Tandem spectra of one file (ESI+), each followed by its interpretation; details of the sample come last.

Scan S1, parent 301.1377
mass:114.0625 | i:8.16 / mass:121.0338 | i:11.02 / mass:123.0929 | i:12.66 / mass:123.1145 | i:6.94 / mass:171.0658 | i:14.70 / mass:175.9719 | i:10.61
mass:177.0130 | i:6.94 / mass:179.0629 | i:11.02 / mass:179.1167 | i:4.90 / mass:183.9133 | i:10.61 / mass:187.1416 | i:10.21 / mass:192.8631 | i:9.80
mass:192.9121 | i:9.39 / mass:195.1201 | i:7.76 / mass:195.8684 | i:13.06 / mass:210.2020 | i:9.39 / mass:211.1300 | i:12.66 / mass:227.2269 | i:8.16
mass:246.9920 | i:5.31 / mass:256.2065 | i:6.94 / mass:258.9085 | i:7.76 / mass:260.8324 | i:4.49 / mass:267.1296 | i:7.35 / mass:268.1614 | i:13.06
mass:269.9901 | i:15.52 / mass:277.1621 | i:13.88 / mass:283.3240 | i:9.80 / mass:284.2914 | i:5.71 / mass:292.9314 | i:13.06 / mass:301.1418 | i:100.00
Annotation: Ion formula probably C16H22NaO4+. This ion alone may not settle the call. Retention 486 s.

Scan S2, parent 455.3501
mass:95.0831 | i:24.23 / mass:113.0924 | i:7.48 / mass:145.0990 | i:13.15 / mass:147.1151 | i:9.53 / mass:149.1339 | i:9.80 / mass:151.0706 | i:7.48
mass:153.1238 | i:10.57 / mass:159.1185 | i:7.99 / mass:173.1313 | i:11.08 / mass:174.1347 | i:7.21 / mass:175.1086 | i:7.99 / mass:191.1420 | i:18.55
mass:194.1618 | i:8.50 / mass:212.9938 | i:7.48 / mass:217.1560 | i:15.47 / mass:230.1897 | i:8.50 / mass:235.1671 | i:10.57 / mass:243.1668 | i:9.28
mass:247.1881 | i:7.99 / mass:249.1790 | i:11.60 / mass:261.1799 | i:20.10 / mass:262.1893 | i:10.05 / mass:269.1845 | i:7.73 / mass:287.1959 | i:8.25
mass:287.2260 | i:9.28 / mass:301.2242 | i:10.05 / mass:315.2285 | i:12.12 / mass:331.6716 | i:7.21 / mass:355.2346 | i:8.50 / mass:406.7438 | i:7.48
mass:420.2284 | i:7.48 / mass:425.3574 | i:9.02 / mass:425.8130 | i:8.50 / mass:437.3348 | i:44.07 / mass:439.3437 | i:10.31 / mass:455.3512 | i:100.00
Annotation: Ion formula C30H47O3+; adduct and structure open. This scan alone may not settle the call. Retention 480 s.

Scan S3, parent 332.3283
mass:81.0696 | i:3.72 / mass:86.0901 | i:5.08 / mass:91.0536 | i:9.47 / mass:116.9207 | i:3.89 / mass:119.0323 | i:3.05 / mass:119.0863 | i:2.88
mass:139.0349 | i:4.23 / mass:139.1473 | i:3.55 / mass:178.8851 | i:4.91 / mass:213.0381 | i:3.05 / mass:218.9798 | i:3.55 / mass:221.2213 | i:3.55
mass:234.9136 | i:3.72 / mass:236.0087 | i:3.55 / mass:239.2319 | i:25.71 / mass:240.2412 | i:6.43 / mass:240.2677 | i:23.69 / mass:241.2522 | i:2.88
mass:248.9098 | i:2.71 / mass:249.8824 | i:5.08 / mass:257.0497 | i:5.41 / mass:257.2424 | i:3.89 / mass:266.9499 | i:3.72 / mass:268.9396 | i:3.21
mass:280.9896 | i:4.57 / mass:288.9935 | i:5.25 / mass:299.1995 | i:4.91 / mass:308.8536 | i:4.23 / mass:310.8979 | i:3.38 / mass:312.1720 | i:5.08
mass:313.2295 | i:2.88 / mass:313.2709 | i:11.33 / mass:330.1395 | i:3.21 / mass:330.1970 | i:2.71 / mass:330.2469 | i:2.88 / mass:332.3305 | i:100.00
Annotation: Ion formula C23H42N+; adduct and structure open. This scan alone may not settle the call. Retention 490 s.

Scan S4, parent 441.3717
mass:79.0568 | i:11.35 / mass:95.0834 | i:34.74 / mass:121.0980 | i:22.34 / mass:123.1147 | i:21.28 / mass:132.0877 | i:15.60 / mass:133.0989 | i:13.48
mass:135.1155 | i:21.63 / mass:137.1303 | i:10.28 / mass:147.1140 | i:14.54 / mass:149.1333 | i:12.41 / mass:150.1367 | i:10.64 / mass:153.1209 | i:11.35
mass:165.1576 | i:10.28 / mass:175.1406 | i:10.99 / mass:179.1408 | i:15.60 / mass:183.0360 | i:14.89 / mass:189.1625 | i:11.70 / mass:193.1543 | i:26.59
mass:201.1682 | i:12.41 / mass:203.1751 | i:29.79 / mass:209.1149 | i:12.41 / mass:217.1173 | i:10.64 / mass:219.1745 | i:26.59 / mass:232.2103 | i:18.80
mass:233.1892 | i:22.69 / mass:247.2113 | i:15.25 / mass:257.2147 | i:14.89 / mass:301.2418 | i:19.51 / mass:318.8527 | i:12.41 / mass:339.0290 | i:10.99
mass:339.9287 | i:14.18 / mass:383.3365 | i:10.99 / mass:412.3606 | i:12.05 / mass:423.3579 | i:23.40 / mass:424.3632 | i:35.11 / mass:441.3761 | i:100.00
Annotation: Ion formula probably C30H49O2+. Some main peaks are unassigned, so the spectrum may be mixed. Retention 492 s.

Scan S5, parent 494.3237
mass:83.0915 | i:8.07 / mass:86.0956 | i:6.49 | ann:C5H12N+ / mass:124.1127 | i:5.32 | ann:C8H14N+ / mass:149.1264 | i:9.25 / mass:155.0103 | i:15.36 | ann:C3H8O5P+ / mass:163.1415 | i:5.32
mass:166.0614 | i:5.51 | ann:C5H13NO3P+ / mass:179.9731 | i:5.32 / mass:213.0495 | i:5.51 / mass:216.0583 | i:8.47 / mass:221.1961 | i:5.71 / mass:246.7714 | i:5.71
mass:255.8885 | i:5.91 / mass:265.1275 | i:5.71 / mass:295.8480 | i:5.91 / mass:322.3073 | i:15.36 | ann:C21H40NO+ / mass:339.2958 | i:14.17 / mass:344.7944 | i:5.71
mass:351.3431 | i:6.10 / mass:353.3024 | i:87.40 | ann:C22H41O3+ / mass:354.3086 | i:32.67 / mass:368.1607 | i:5.71 / mass:386.2344 | i:6.49 / mass:386.8415 | i:6.10
mass:439.1596 | i:5.91 / mass:443.8309 | i:5.51 / mass:453.3085 | i:6.30 / mass:461.2701 | i:7.48 / mass:476.3177 | i:19.09 | ann:C24H47NO6P+ / mass:476.8986 | i:5.91
mass:477.3263 | i:5.71 / mass:491.3696 | i:6.89 / mass:491.4402 | i:8.07 / mass:491.8181 | i:7.48 / mass:492.2557 | i:5.91 / mass:494.3192 | i:100.00 | ann:C24H49NO7P+ (precursor)
Annotation: A weak lead: LPE 19:1, C24H48NO7P, [M+H]+. Estimated probability 0.58. Retention 492 s.

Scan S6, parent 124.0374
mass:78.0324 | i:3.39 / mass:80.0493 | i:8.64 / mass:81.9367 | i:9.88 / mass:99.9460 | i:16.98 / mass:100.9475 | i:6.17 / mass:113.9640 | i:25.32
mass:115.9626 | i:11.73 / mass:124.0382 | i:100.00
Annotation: Reads as inorganic or metal-containing ion. This scan alone may not settle the call. Estimated probability 0.66. Retention 495 s.

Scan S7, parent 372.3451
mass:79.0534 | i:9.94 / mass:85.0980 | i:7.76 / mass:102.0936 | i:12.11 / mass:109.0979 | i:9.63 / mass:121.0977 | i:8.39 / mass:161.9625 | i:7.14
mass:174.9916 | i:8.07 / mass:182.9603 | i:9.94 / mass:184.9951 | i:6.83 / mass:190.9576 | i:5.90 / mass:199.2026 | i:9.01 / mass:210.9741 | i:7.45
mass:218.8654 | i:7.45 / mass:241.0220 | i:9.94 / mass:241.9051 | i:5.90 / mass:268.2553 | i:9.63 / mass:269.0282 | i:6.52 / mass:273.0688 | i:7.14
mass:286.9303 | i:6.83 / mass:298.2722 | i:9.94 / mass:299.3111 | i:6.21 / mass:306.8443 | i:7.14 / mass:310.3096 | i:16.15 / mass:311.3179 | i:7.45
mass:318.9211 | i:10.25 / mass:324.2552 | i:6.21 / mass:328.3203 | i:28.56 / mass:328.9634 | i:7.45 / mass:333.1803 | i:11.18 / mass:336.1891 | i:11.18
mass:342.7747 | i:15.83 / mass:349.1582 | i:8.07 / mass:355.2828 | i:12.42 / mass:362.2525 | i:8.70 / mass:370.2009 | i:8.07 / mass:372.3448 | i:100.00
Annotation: Ion formula C22H46NO3+; adduct and structure open. This scan alone may not settle the call. Retention 494 s.

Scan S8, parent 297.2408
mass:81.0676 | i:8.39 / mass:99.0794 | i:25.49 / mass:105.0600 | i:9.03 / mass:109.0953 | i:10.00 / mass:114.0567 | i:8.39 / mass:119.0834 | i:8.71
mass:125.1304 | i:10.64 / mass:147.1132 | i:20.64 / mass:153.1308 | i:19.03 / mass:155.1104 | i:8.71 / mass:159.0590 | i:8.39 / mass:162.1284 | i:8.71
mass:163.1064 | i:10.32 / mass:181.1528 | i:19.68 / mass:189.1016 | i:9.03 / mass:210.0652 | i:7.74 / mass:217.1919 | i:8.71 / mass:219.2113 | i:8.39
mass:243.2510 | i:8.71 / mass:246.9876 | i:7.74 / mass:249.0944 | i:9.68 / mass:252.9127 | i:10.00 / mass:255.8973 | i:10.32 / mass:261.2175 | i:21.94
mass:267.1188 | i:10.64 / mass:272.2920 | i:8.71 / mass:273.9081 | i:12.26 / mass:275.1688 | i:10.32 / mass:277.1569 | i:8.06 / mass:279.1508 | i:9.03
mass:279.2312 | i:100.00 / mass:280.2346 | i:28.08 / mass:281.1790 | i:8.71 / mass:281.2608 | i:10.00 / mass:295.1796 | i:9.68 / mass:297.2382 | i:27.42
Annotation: Ion formula probably C18H33O3+. Retention 495 s.

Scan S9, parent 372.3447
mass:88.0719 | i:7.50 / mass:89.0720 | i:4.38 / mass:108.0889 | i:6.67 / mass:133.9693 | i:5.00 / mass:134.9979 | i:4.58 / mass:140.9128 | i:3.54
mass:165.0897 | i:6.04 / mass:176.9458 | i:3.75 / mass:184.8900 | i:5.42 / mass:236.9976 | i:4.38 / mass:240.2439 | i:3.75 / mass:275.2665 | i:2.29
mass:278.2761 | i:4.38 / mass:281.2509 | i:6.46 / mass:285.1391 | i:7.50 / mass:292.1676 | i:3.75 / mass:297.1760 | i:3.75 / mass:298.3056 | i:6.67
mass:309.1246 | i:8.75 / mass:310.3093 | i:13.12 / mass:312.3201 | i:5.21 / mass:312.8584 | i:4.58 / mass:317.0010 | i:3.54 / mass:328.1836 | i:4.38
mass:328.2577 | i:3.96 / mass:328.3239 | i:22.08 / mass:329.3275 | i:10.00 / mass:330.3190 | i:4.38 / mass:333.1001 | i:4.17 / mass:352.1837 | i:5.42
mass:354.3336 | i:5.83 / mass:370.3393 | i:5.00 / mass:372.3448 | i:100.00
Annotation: Ion formula C22H46NO3+; adduct and structure open. This scan alone may not settle the call. Retention 492 s.

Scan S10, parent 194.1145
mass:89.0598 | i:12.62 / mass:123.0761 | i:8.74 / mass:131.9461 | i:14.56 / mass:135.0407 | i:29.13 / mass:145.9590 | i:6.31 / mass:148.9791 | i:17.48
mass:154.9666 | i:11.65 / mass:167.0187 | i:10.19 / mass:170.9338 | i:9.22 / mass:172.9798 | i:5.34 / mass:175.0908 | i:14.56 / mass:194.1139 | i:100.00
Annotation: Mass differences fit C3H9N to 135.0407. Low-mass fragments fit 89.0598 C4H9O2+. Possible markers: 89.0598 (polyethylene glycol unit). Retention 482 s.

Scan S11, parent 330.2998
mass:77.0023 | i:6.96 / mass:83.0846 | i:4.18 | ann:C6H11+ / mass:86.1043 | i:6.96 / mass:91.0527 | i:6.73 | ann:C7H7+ / mass:95.0818 | i:6.03 / mass:96.0942 | i:10.21
mass:102.0545 | i:5.57 | ann:C4H8NO2+ / mass:109.1003 | i:5.57 | ann:C8H13+ / mass:117.0527 | i:4.64 / mass:119.0856 | i:6.49 | ann:C9H11+ / mass:131.0171 | i:4.64 / mass:135.1146 | i:4.64
mass:174.9052 | i:5.34 / mass:202.9248 | i:5.57 / mass:204.8858 | i:5.11 / mass:207.1125 | i:6.96 / mass:235.2428 | i:4.64 | ann:C17H31+ / mass:252.2417 | i:8.36
mass:252.2685 | i:41.31 | ann:C17H34N+ / mass:253.1201 | i:4.87 / mass:255.1153 | i:7.42 / mass:266.8720 | i:8.82 / mass:270.2750 | i:26.68 / mass:279.9600 | i:5.80
mass:284.9068 | i:5.57 / mass:294.2831 | i:14.15 / mass:295.2817 | i:7.65 / mass:295.9317 | i:8.12 / mass:298.1636 | i:7.19 / mass:306.1086 | i:6.26
mass:312.2870 | i:100.00 | ann:C19H38NO2+ / mass:313.2892 | i:19.96 / mass:314.2841 | i:4.64 / mass:316.6864 | i:5.34 / mass:316.7446 | i:6.96 / mass:330.2964 | i:29.00 | ann:C19H40NO3+ (precursor)
Annotation: Ion formula probably C19H40NO3+. Estimated probability 0.89. Retention 483 s.

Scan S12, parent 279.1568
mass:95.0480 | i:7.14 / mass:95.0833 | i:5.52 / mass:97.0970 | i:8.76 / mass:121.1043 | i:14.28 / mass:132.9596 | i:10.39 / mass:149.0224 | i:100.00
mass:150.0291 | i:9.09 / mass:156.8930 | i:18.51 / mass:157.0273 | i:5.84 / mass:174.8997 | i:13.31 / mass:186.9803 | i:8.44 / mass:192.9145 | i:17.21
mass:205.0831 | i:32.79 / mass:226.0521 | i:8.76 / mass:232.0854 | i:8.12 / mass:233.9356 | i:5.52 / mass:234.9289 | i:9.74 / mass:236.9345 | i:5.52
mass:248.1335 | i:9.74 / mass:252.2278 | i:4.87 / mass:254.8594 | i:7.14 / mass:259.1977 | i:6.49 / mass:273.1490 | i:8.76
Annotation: Tentatively Dibutyl phthalate, CCCCOC(=O)c1ccccc1C(=O)OCCCC or a related isomer (C16H22O4, [M+H]+). Some main peaks are unassigned, so the spectrum may be mixed. Retention 489 s.

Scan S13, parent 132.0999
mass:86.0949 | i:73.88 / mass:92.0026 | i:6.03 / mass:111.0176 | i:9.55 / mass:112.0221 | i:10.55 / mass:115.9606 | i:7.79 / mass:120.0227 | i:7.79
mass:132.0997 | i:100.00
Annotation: Mass differences fit CH2O2 to 86.0949. Low-mass fragments fit 86.0949 C5H12N+. Possible markers: 86.0949 (leucine or isoleucine immonium). Retention 495 s.

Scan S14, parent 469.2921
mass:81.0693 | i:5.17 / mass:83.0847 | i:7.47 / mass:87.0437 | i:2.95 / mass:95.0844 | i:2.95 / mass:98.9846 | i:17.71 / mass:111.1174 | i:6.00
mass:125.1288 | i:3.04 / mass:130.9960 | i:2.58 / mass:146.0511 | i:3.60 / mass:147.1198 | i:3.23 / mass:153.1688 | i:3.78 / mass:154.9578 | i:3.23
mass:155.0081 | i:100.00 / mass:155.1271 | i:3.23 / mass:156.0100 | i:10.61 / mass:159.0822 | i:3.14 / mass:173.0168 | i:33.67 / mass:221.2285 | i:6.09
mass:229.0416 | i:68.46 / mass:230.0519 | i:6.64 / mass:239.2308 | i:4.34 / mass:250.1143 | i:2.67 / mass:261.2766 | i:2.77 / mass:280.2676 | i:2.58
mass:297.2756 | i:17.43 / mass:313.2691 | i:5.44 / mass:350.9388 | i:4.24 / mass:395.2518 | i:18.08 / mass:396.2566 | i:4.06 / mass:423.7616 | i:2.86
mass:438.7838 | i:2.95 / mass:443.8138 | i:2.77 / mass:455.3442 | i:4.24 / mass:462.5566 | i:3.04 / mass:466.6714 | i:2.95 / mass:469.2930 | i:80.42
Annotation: Ion formula C22H46O8P+; adduct and structure open. Retention 497 s.

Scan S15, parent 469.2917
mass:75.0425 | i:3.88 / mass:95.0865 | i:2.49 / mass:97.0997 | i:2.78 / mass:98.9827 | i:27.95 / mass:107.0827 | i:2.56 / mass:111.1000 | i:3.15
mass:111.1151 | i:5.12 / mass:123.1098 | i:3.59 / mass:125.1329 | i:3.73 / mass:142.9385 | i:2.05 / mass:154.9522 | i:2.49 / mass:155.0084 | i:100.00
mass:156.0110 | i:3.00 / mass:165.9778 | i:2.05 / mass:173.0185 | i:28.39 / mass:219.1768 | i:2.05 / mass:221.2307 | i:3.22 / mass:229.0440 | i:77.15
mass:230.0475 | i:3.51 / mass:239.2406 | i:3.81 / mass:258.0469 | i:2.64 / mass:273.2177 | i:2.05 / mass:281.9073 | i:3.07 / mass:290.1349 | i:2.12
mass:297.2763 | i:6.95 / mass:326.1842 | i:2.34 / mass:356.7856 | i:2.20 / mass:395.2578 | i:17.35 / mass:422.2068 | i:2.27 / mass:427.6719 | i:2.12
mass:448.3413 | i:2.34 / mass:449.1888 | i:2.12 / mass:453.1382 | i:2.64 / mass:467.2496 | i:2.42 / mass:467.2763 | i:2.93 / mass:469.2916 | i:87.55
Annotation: Ion formula probably C22H46O8P+. This scan alone may not settle the call. Some main peaks are unassigned, so the spectrum may be mixed. Retention 498 s.

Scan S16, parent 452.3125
mass:85.0282 | i:3.24 | ann:C4H5O2+ / mass:89.0570 | i:3.76 / mass:124.0097 | i:3.63 / mass:136.0558 | i:2.98 / mass:138.0607 | i:3.37 / mass:139.0550 | i:3.11 | ann:C11H7+
mass:142.0192 | i:3.24 / mass:154.8168 | i:3.63 / mass:155.0084 | i:2.98 / mass:158.0771 | i:2.85 / mass:199.9740 | i:3.76 / mass:215.0587 | i:2.85
mass:215.7548 | i:4.14 / mass:237.0930 | i:2.85 / mass:244.0101 | i:3.11 / mass:261.1520 | i:2.98 / mass:280.2990 | i:37.04 | ann:C19H38N+ / mass:280.8993 | i:3.11
mass:281.3068 | i:6.99 / mass:293.9767 | i:4.40 / mass:298.3055 | i:8.03 / mass:299.3096 | i:5.18 / mass:311.3016 | i:3.50 / mass:369.1611 | i:3.24
mass:373.1044 | i:3.24 / mass:387.1216 | i:3.37 / mass:390.8229 | i:2.85 / mass:403.2579 | i:4.92 | ann:C21H40O5P+ / mass:406.8735 | i:2.85 / mass:409.2126 | i:2.98
mass:409.7997 | i:2.85 / mass:424.7062 | i:2.98 / mass:438.3529 | i:3.88 / mass:449.3868 | i:3.24 / mass:450.1624 | i:3.11 / mass:452.3097 | i:100.00 | ann:C22H47NO6P+ (precursor)
Annotation: A weak lead: LPE O-17:1, C22H46NO6P, [M+H]+. This scan alone may not settle the call. Estimated probability 0.69. Retention 490 s.

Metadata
Organism or sample type: Mus musculus
Acquired on: maXis
Preparation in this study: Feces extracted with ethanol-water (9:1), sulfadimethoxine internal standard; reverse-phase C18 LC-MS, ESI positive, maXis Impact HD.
Antibiotics: none
Health: NASH,lean, adenomas
Time: 11 months
Extract: ethanol-water (9:1)
Strain: C57Bl/6
Method: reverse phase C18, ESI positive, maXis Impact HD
Treatment: normal chow diet
Genotype: wild type
Material: feces
Study: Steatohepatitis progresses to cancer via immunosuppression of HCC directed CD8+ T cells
